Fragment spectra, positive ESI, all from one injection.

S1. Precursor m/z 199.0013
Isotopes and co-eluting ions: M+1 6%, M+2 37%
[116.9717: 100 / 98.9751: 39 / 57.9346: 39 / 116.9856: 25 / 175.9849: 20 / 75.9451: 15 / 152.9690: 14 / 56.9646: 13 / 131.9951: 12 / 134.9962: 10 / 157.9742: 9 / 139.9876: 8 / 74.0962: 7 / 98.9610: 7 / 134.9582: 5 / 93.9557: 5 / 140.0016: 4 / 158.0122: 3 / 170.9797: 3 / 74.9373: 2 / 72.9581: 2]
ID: Reads as inorganic or metal-containing ion. (p = 0.80). Retention 879 s. Collision energy 35.

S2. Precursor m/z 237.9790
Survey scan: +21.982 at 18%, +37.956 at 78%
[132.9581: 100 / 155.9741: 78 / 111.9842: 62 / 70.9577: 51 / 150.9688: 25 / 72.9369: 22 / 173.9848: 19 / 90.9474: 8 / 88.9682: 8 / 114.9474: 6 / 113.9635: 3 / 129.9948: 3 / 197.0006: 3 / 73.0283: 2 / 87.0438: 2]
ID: Reads as inorganic or metal-containing ion. (p = 0.80). Retention 880 s. Collision energy 35.

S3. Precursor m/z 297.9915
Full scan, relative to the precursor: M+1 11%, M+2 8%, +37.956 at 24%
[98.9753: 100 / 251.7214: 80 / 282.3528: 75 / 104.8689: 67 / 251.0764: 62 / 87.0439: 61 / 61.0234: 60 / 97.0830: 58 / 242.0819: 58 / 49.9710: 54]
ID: Reads as inorganic or metal-containing ion. A better scan would help confirm this. (p = 0.78). Retention 880 s. Collision energy 35.

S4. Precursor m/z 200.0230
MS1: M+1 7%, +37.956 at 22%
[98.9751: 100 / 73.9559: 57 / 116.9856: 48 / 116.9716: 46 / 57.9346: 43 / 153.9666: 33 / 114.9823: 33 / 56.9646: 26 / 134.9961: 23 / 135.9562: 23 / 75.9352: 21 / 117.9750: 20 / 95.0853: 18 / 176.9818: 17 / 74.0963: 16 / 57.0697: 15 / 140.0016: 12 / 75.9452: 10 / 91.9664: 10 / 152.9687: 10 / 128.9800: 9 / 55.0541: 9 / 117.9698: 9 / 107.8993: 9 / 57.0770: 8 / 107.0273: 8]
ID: Reads as inorganic or metal-containing ion. (p = 0.80). Retention 880 s. Collision energy 35.

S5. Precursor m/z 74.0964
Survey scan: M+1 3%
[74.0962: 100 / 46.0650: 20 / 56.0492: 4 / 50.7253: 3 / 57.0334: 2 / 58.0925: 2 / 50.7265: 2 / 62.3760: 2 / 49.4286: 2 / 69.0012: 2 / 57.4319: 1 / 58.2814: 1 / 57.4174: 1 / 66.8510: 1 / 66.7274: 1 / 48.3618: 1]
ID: The ion is C4H12N+. Possibly formed in the source. (p = 1.00). Retention 882 s. Collision energy 35.
Peak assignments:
  74.0962: C4H12N+ precursor
  46.0650: C2H8N+

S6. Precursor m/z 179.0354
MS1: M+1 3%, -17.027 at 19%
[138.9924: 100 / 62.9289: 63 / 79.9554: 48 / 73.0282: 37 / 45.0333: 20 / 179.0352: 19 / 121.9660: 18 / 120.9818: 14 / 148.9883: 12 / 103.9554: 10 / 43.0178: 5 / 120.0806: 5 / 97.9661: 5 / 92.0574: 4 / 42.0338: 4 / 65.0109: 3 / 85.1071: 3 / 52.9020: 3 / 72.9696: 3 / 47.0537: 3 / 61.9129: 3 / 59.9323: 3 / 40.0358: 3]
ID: Small ions: 73.0282 C3H5O2+, 45.0333 C2H5O+, 43.0178 C2H3O+. Retention 882 s. Collision energy 35.

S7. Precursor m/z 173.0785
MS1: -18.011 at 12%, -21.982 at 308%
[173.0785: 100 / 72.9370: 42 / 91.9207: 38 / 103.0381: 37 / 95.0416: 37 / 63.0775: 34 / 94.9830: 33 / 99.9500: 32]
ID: The ion is C6H14NaO4+. This ion alone may not settle the call. Some main peaks are unassigned, so the spectrum may be mixed. Retention 882 s. Collision energy 35.

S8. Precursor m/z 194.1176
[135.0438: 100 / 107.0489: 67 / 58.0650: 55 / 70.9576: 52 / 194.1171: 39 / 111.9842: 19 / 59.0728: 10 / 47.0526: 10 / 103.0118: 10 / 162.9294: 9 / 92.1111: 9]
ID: Precursor loses C3H9N to 135.0438. Small ions: 107.0489 C7H7O+, 58.0650 C3H8N+. Retention 883 s. Collision energy 35.

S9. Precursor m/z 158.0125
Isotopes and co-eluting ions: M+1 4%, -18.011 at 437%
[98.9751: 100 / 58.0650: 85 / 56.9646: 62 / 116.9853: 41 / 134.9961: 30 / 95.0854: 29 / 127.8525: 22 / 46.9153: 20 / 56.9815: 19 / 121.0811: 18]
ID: Reads as inorganic or metal-containing ion. (p = 0.80). Retention 884 s. Collision energy 35.

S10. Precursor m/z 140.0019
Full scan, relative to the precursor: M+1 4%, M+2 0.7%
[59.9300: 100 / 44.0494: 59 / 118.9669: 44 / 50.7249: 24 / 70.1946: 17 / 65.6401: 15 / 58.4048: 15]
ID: Reads as inorganic or metal-containing ion. A better scan would help confirm this. (p = 0.78). Retention 884 s. Collision energy 35.

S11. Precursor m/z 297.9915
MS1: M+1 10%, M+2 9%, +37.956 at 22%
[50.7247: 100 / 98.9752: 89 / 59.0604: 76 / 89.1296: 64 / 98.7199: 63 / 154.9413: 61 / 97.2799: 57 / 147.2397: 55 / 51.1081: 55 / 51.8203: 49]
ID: Reads as inorganic or metal-containing ion. A better scan would help confirm this. (p = 0.78). Retention 885 s. Collision energy 35.

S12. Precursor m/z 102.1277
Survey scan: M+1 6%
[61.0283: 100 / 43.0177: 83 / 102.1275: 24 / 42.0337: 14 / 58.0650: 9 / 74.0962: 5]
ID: The ion is C6H16N+. Some main peaks are unassigned, so the spectrum may be mixed. Retention 885 s. Collision energy 35.

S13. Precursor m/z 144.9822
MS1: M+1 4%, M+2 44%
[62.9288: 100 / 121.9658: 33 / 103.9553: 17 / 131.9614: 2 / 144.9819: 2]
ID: Reads as inorganic or metal-containing ion. (p = 0.80). Retention 886 s. Collision energy 35.

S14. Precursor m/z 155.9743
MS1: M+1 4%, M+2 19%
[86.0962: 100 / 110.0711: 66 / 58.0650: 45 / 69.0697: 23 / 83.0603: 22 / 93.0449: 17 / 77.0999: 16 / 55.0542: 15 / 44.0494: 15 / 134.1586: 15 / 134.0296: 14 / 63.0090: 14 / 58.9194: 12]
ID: Not annotated. Retention 887 s. Collision energy 35.

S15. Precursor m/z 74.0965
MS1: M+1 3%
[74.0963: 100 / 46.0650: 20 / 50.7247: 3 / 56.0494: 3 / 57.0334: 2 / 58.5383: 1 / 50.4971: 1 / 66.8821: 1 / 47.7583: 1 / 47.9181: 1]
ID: The ion is C4H12N+. Likely class: Organonitrogen compounds. Possibly formed in the source. (p = 1.00). Retention 887 s. Collision energy 35.
Peak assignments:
  74.0963: C4H12N+ precursor
  46.0650: C2H8N+

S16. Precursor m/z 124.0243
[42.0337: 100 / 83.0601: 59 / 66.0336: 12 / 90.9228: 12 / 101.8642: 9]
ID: No annotation. The spectrum may be mixed. Retention 888 s. Collision energy 35.

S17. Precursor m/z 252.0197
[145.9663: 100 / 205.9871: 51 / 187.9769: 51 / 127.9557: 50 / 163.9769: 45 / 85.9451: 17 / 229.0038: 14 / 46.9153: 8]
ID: Reads as inorganic or metal-containing ion. (p = 0.80). Retention 889 s. Collision energy 35.

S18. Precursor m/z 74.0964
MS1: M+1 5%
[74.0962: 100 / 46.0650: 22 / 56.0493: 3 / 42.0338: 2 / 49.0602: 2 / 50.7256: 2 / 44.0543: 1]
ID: The ion is C4H12N+. Possibly formed in the source. (p = 1.00). Retention 892 s. Collision energy 35.
Peak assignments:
  74.0962: C4H12N+ precursor
  46.0650: C2H8N+

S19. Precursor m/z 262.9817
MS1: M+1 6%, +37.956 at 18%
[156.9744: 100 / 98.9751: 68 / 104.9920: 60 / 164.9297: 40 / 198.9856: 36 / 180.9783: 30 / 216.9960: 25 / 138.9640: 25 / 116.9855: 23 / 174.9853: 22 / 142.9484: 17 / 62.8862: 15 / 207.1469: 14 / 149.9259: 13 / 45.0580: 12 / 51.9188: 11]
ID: Reads as inorganic or metal-containing ion. (p = 0.80). Retention 893 s. Collision energy 35.

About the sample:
Organism or sample type: Homo sapiens
Acquired on: Thermo Orbitrap Fusion Lumos Tribrid
Study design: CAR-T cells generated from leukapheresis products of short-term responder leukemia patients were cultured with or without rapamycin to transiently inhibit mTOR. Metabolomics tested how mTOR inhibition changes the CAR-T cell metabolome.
Material: CAR-T cells
Treatment: rapamycin (mTOR inhibitor)
Method: HILIC positive mode
Health: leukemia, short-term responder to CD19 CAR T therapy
Sample metadata: outcome: Short term responders
Dataset: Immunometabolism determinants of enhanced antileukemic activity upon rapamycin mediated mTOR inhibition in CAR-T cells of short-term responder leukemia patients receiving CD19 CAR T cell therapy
